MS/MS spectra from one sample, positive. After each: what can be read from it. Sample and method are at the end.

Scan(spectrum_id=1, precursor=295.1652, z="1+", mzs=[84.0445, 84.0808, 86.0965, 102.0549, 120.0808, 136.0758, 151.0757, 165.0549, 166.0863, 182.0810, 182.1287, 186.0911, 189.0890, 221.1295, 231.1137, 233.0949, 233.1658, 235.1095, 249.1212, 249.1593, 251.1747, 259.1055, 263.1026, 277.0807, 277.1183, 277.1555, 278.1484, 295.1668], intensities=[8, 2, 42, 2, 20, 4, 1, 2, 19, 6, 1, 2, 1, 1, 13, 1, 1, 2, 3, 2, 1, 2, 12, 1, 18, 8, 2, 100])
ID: [M+H]+ of C15H22N2O4; a weak lead is H-Leu-Tyr-OH, CC(C)CC(N)C(=O)NC(Cc1ccc(O)cc1)C(=O)O or something close to it. tR 3.0 min.
Annotated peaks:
- 295.1668 precursor
- 277.1555 C15H21N2O3+ (loss of H2O)
- 249.1593 C14H21N2O2+ (loss of CH2O2)
- 231.1137 C13H15N2O2+ (loss of C2H8O2)
- 186.0911 C12H12NO+ (loss of C3H11NO3)
- 182.0810 C9H12NO3+ (loss of C6H11NO)
- 166.0863 C9H12NO2+ (loss of C6H11NO2)
- 165.0549 C9H9O3+ (loss of C6H14N2O)
- 136.0758 C8H10NO+ (loss of C7H13NO3)
- 120.0808 C8H10N+ (loss of C7H13NO4)
- 102.0549 C4H8NO2+ (loss of C11H15NO2)
- 86.0965 C5H12N+
- 84.0808 C5H10N+
- 84.0445 C4H6NO+
Candidates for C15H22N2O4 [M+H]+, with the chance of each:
- 0.53 H-Leu-Tyr-OH, CC(C)CC(N)C(=O)NC(Cc1ccc(O)cc1)C(=O)O
- 0.11 Ile-Tyr, CCC(C)C(N)C(=O)NC(Cc1ccc(O)cc1)C(=O)O
- 0.36 none of these

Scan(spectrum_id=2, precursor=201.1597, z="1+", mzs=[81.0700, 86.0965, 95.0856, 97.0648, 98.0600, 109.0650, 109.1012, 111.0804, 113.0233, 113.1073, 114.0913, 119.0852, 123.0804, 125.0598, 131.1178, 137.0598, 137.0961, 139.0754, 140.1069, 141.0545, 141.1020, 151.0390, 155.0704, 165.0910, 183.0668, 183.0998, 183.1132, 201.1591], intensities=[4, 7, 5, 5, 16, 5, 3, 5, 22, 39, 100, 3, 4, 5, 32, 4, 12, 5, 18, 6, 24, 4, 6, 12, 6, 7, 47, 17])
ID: Ion formula probably C10H21N2O2+. The call may need more than this one scan. tR 3.6 min.
Annotated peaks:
- 201.1591 precursor
- 141.1020 C7H13N2O+ (loss of C3H8O)
- 140.1069 C8H14NO+ (loss of C2H7NO)
- 137.0961 C9H13O+ (loss of CH8N2O)
- 131.1178 C6H15N2O+ (loss of C4H6O)
- 114.0913 C6H12NO+ (loss of C4H9NO)
- 113.1073 C6H13N2+ (loss of C4H8O2)
- 111.0804 C7H11O+ (loss of C3H10N2O)
- 109.0650 C7H9O+ (loss of C3H12N2O)
- 98.0600 C5H8NO+ (loss of C5H13NO)
- 97.0648 C6H9O+ (loss of C4H12N2O)
- 95.0856 C7H11+ (loss of C3H10N2O2)
- 86.0965 C5H12N+ (loss of C5H9NO2)
- 81.0700 C6H9+ (loss of C4H12N2O2)

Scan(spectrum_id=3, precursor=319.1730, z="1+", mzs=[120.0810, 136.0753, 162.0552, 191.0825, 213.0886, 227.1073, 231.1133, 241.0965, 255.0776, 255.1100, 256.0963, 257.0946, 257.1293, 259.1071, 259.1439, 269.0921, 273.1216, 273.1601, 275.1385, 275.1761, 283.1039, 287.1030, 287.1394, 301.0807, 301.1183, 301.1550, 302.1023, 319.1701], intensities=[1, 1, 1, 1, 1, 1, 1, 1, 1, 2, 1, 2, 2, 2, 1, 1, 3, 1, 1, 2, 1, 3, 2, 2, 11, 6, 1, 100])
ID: Small ions: 136.0753 C8H10NO+, 120.0810 C8H10N+. No confident formula. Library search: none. tR 3.8 min.

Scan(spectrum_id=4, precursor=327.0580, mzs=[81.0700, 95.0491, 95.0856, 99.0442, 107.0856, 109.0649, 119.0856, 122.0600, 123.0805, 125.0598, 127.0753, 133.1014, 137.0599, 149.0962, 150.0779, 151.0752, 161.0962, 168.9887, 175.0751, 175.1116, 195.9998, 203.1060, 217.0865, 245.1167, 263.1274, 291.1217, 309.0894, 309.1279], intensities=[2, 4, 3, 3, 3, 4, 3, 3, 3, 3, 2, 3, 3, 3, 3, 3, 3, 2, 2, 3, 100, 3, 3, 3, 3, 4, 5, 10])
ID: Candidate ion formulas, none certain: C12H15N4O3S2+ 0.22. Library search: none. tR 4.5 min.

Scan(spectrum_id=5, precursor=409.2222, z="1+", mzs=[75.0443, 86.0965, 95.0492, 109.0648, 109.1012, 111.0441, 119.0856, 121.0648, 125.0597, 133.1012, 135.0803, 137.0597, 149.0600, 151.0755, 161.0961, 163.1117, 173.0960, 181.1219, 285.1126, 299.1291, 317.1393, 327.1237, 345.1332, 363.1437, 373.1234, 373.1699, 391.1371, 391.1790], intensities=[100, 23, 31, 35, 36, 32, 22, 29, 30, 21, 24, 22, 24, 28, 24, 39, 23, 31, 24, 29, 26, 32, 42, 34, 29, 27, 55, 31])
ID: Small ions: 163.1117 C11H15O+, 151.0755 C9H11O2+, 137.0597 C8H9O2+, 135.0803 C9H11O+, 133.1012 C10H13+, 125.0597 C7H9O2+, 121.0648 C8H9O+, 119.0856 C9H11+, 111.0441 C6H7O2+, 109.1012 C8H13+, 109.0648 C7H9O+, 95.0492 C6H7O+, 86.0965 C5H12N+, 75.0443 C3H7O2+. Commonly read as 86.0965 (leucine or isoleucine immonium), though other structures fit. No confident formula. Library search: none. tR 4.5 min.

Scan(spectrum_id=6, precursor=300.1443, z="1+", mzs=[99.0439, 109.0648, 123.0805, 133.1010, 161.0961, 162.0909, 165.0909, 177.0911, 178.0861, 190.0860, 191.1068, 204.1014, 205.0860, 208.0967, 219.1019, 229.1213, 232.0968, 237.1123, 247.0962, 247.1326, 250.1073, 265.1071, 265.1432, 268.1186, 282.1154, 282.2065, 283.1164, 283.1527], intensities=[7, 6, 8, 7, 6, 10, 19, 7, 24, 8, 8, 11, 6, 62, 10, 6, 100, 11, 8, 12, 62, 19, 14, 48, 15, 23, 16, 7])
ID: Likely formula C14H21NO6 ([M+H]+, ion C14H22NO6+). tR 4.6 min.
Annotated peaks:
- 268.1186 C13H18NO5+ (loss of CH4O)
- 265.1071 C14H17O5+ (loss of H2O + NH3)
- 250.1073 C13H16NO4+ (loss of CH6O2)
- 247.0962 C14H15O4+ (loss of 2 H2O + NH3)
- 237.1123 C13H17O4+ (loss of CH5NO2)
- 232.0968 C13H14NO3+ (loss of CH8O3)
- 219.1019 C13H15O3+ (loss of CH7NO3)
- 208.0967 C11H14NO3+ (loss of C3H8O3)
- 205.0860 C12H13O3+ (loss of C2H9NO3)
- 204.1014 C12H14NO2+ (loss of C2H8O4)
- 191.1068 C12H15O2+ (loss of C2H7NO4)
- 190.0860 C11H12NO2+ (loss of C3H10O4)
- 178.0861 C10H12NO2+ (loss of C4H10O4)
- 177.0911 C11H13O2+ (loss of C3H9NO4)
- 165.0909 C10H13O2+ (loss of C4H9NO4)
- 162.0909 C10H12NO+ (loss of C4H10O5)
- 161.0961 C11H13O+ (loss of C3H9NO5)
- 133.1010 C10H13+ (loss of C4H9NO6)
- 123.0805 C8H11O+ (loss of C6H11NO5)
- 109.0648 C7H9O+ (loss of C7H13NO5)
- 99.0439 C5H7O2+

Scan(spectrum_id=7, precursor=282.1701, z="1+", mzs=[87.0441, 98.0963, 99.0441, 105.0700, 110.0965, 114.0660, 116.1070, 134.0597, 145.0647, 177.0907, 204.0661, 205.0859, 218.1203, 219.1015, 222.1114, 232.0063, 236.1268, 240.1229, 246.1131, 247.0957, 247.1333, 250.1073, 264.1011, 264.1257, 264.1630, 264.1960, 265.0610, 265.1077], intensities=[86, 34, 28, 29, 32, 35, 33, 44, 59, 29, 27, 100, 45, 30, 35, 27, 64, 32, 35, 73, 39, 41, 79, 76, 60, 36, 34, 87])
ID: Likely formula C15H23NO4 ([M+H]+, ion C15H24NO4+). tR 4.6 min.

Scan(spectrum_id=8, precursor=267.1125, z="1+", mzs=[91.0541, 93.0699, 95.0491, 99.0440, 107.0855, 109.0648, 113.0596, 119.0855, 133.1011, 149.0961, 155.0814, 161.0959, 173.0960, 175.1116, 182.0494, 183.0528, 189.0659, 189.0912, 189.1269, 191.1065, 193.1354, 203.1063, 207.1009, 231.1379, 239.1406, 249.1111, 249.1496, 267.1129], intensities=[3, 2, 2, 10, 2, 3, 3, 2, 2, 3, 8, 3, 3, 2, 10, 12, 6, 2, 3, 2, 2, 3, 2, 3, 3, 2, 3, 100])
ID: Reads as calcium adduct ion (CaC10H19N4O2+). tR 4.8 min.

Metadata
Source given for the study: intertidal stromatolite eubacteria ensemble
Mass spectrometer: Q Exactive
Study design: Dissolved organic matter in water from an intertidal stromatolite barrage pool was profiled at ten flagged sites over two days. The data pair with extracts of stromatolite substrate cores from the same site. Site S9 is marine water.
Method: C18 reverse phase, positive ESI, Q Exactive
Site: S10
Extract: methanol (100%)
Setting: stromatolite barrage pool
Material: pool water (dissolved organic matter)
Title: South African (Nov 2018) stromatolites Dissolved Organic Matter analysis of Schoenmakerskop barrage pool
